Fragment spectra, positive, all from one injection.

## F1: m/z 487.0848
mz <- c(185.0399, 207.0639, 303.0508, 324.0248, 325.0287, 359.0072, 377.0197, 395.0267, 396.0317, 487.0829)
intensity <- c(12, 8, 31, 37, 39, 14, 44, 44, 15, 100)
assignment <- c(NA, "C11H11O4+", "C15H11O7+", "C15H9NaO7+•", "C15H10NaO7+", NA, NA, NA, NA, "precursor")
-> The ion is C21H20NaO12+. Likely class: Flavonoids. RT = 3.8 min

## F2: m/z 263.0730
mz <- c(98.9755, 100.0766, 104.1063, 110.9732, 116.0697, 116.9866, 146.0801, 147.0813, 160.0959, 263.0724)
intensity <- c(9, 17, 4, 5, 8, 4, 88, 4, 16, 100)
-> Small ions: 116.0697 C5H10NO2+. No confident formula. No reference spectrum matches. RT = 0.2 min

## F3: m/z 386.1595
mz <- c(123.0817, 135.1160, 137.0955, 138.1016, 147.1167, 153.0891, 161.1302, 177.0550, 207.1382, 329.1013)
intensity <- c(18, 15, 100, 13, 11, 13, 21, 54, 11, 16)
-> Small ions: 147.1167 C11H15+, 135.1160 C10H15+. No confident formula. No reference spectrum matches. RT = 3.3 min

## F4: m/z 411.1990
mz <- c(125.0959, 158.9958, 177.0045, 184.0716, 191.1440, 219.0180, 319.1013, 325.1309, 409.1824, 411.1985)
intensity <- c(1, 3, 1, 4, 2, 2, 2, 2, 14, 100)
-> The ion is C19H32NaO8+. This ion alone may not settle the call. RT = 3.5 min

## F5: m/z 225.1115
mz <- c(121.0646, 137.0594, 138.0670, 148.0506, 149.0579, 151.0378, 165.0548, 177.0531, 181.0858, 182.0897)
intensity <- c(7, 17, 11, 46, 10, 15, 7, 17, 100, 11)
assignment <- c("C8H9O+", "C8H9O2+ (C4H8O2 lost)", "C8H10O2+•", "C9H8O2+•", NA, "C8H7O3+ (C4H10O lost)", "C9H9O3+ (C3H8O lost)", "C10H9O3+ (C2H8O lost)", "C10H13O3+ (C2H4O lost)", NA)
-> Tentatively 3-(3,4,5-trimethoxyphenyl)propanal, COc1cc(CCC=O)cc(OC)c1OC (C12H16O4, [M+H]+). Likely class: Phenol ethers. RT = 1.6 min.
Chance of each structure for C12H16O4 [M+H]+: 0.54 3-(3,4,5-trimethoxyphenyl)propanal, COc1cc(CCC=O)cc(OC)c1OC | 0.46 none of these

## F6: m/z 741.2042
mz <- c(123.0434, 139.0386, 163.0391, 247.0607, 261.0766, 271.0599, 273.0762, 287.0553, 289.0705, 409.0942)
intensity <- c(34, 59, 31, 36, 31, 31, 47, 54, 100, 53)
assignment <- c("C7H7O2+", "C7H7O3+", "C9H7O3+", "C13H11O5+", NA, "C15H11O5+", "C15H13O5+", "C15H11O6+", "C15H13O6+", "C15H21O13+")
-> Likely formula C36H36O17 ([M+H]+, ion C36H37O17+). Likely class: Flavonoids. RT = 3.1 min.
Chance of each structure for C36H36O17 [M+H]+: 0.06 7-O-Glucopyranosylcatechin-(4alpha->8)-catechin, OCC1OC(Oc2cc(O)c3c(c2)OC(c2ccc(O)c(O)c2)C(O)C3c2c(O)cc(O)c3c2OC(c2ccc(O)c(O)c2)C(O)C3)C(O)C(O)C1O | 0.05 OCC1OC(OC2C(c3ccc(O)c(O)c3)Oc3cc(O)cc(O)c3C2c2c(O)cc(O)c3c2OC(c2ccc(O)c(O)c2)C(O)C3)C(O)C(O)C1O | 0.89 none of these

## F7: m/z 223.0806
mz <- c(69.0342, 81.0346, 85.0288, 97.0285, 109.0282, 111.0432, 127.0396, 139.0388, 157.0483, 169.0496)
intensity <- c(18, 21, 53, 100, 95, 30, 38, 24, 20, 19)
assignment <- c("C4H5O+", NA, "C4H5O2+", "C5H5O2+", "C6H5O2+", "C6H7O2+", NA, "C7H7O3+ (CH8O4 lost)", "C7H9O4+ (CH6O3 lost)", "C8H9O4+ (3 H2O lost)")
-> Likely formula C8H14O7 ([M+H]+, ion C8H15O7+). RT = 0.3 min

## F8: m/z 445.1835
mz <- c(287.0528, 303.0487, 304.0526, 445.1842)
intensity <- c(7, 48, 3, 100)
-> Ion formula probably C22H30NaO8+. This ion alone may not settle the call. RT = 4.1 min

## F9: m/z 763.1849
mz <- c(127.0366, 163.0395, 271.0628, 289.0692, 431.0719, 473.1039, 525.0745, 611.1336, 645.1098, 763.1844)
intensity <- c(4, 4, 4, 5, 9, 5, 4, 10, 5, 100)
assignment <- c("C4H8NaO3+", NA, NA, "C15H13O6+", NA, NA, "C27H18NaO10+", NA, "C29H25O17+", "precursor")
-> Ion formula probably C36H36NaO17+. RT = 1.6 min.
Chance of each structure for C36H36O17 [M+Na]+: 0.10 8-Glucopyranosylprocyanidin B2, OCC1OC(c2c(O)cc(O)c3c2OC(c2ccc(O)c(O)c2)C(O)C3c2c(O)cc(O)c3c2OC(c2ccc(O)c(O)c2)C(O)C3)C(O)C(O)C1O | 0.07 6-Glucopyranosylprocyanidin B1, OCC1OC(c2c(O)cc3c(c2O)C(c2c(O)cc(O)c4c2OC(c2ccc(O)c(O)c2)C(O)C4)C(O)C(c2ccc(O)c(O)c2)O3)C(O)C(O)C1O | 0.83 none of these

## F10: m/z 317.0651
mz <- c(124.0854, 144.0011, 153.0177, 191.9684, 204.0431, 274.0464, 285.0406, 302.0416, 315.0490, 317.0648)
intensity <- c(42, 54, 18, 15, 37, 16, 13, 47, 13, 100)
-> The ion is C16H13O7+. RT = 4.2 min

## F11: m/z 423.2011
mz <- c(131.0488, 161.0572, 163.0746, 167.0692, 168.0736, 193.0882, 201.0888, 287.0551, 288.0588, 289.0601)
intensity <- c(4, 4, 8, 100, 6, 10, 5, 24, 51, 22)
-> Ion formula probably C22H31O8+. Much of the strong signal is not assigned to this ion. RT = 4.1 min

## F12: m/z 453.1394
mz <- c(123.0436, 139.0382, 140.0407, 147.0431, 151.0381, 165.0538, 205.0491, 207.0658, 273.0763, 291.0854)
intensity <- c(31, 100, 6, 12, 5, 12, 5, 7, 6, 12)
assignment <- c("C7H7O2+", "C7H7O3+", NA, "C9H7O2+", "C8H7O3+", "C9H9O3+", "C11H9O4+", NA, "C15H13O5+", "C15H15O6+")
-> Tentatively Catechin 7-O-glucopyranoside, OCC1OC(Oc2cc(O)c3c(c2)OC(c2ccc(O)c(O)c2)C(O)C3)C(O)C(O)C1O or a related isomer (C21H24O11, [M+H]+). Likely class: Flavonoids. RT = 1.4 min.
Chance of each structure for C21H24O11 [M+H]+: 0.50 Catechin 7-O-glucopyranoside, OCC1OC(Oc2cc(O)c3c(c2)OC(c2ccc(O)c(O)c2)C(O)C3)C(O)C(O)C1O | 0.17 Catechin-5-O-glucoside, OCC1OC(Oc2cc(O)cc3c2CC(O)C(c2ccc(O)c(O)c2)O3)C(O)C(O)C1O | 0.07 Catechin 4'-O-glucopyranoside, OCC1OC(Oc2ccc(C3Oc4cc(O)cc(O)c4CC3O)cc2O)C(O)C(O)C1O | 0.05 Catechin 3'-glucoside, OCC1OC(Oc2cc(C3Oc4cc(O)cc(O)c4CC3O)ccc2O)C(O)C(O)C1O | 0.21 none of these

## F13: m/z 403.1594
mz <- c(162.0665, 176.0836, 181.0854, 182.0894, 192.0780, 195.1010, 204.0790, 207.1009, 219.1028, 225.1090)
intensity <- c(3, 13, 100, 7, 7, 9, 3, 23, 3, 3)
assignment <- c(NA, "C11H12O2+•", "C10H13O3+", NA, NA, "C11H15O3+", NA, "C12H15O3+", NA, NA)
-> Ion formula probably C18H27O10+. RT = 1.6 min

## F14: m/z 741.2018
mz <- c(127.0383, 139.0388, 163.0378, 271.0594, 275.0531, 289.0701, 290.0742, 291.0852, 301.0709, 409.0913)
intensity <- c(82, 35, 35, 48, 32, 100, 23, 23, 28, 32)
assignment <- c("C6H7O3+", "C7H7O3+", "C9H7O3+", "C15H11O5+", "C14H11O6+", "C15H13O6+", NA, "C15H15O6+", "C16H13O6+", "C22H17O8+")
-> Likely formula C36H36O17 ([M+H]+, ion C36H37O17+). Likely class: Flavonoids. RT = 1.6 min.
Chance of each structure for C36H36O17 [M+H]+: 0.06 7-O-Glucopyranosylcatechin-(4alpha->8)-catechin, OCC1OC(Oc2cc(O)c3c(c2)OC(c2ccc(O)c(O)c2)C(O)C3c2c(O)cc(O)c3c2OC(c2ccc(O)c(O)c2)C(O)C3)C(O)C(O)C1O | 0.05 OCC1OC(OC2C(c3ccc(O)c(O)c3)Oc3cc(O)cc(O)c3C2c2c(O)cc(O)c3c2OC(c2ccc(O)c(O)c2)C(O)C3)C(O)C(O)C1O | 0.89 none of these

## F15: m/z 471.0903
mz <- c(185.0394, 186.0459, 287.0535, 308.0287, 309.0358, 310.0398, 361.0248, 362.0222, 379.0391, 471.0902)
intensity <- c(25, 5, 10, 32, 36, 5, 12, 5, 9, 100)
assignment <- c(NA, NA, "C15H11O6+", "C15H9NaO6+•", "C15H10NaO6+", NA, NA, "C14H11NaO10+•", "C18H12NaO8+ (C3H8O3 lost)", "precursor")
-> [M+Na]+ of C21H20O11; probably Kaempferol-3-O-glucoside, O=c1c(OC2OC(CO)C(O)C(O)C2O)c(-c2ccc(O)cc2)oc2cc(O)cc(O)c12 or a near isomer. Likely class: Flavonoids. RT = 3.9 min.
Chance of each structure for C21H20O11 [M+Na]+: 0.79 Kaempferol-3-O-glucoside, O=c1c(OC2OC(CO)C(O)C(O)C2O)c(-c2ccc(O)cc2)oc2cc(O)cc(O)c12 | 0.04 kaempferol 3-O-glucofuranoside, O=c1c(OC2OC(C(O)CO)C(O)C2O)c(-c2ccc(O)cc2)oc2cc(O)cc(O)c12 | 0.17 none of these

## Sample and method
Source given for the study: food metagenome
Instrument: maXis
Sample: extract: ethanol-water (19:1); method: C18 reverse phase UHPLC, maXis Impact HD, ESI positive, LC-MS/MS; food source: plant; material: fresh laurel
Project: GFOP - Food - Italy - Italy plate1
